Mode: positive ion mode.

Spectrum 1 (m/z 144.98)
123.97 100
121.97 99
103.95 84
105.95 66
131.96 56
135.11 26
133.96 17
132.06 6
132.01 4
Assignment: Reads as inorganic or metal-containing ion. (p = 0.80). Retention time: 704 s.

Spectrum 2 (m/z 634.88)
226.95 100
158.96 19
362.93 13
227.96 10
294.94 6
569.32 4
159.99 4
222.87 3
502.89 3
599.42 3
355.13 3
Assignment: Reads as inorganic or metal-containing ion. (p = 0.80). Retention time: 718 s.

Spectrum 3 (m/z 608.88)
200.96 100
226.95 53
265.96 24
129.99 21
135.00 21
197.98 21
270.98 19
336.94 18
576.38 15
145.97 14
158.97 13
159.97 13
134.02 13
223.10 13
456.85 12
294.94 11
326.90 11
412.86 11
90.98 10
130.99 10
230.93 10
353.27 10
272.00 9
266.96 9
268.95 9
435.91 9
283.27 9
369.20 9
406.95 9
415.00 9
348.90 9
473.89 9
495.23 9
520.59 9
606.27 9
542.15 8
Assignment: Reads as inorganic or metal-containing ion. (p = 0.65). Retention time: 710 s.

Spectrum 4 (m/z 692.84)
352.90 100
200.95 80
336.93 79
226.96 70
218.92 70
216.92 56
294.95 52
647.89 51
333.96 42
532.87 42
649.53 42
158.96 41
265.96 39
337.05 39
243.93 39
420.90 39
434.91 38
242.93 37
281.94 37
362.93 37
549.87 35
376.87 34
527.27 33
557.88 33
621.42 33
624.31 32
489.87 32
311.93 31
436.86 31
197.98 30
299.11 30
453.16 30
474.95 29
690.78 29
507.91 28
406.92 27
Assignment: Reads as inorganic or metal-containing ion. (p = 0.65). Retention time: 716 s.

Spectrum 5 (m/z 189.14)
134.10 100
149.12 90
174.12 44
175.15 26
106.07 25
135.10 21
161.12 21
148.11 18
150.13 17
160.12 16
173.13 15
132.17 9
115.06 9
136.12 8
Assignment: C12H17N2+; most likely C12H16N2 as [M+H]+. No structure assigned. Retention time: 713 s.

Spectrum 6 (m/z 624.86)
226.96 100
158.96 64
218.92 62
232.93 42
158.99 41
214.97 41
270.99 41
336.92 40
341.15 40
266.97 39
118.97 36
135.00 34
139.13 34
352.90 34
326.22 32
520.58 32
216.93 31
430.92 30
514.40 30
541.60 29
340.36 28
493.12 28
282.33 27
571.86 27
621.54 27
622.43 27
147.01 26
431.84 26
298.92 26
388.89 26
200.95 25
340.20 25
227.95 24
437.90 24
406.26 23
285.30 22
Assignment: Reads as inorganic or metal-containing ion. (p = 0.65). Retention time: 712 s.

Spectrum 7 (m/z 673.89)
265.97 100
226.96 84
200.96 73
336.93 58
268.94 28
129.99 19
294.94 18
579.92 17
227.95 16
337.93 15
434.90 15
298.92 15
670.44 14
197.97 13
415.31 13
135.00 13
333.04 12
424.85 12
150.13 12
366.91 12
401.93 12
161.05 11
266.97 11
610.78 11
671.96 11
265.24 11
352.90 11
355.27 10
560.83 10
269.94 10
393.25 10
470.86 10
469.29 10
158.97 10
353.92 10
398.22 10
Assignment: Reads as inorganic or metal-containing ion. (p = 0.65). Retention time: 715 s.

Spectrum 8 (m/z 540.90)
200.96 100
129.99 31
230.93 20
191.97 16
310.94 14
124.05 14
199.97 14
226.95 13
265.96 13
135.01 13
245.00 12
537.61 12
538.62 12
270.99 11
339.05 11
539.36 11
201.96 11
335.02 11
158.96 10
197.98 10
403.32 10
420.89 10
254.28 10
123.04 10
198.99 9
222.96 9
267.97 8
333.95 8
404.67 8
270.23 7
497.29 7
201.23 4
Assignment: Reads as inorganic or metal-containing ion. (p = 0.65). Retention time: 713 s.
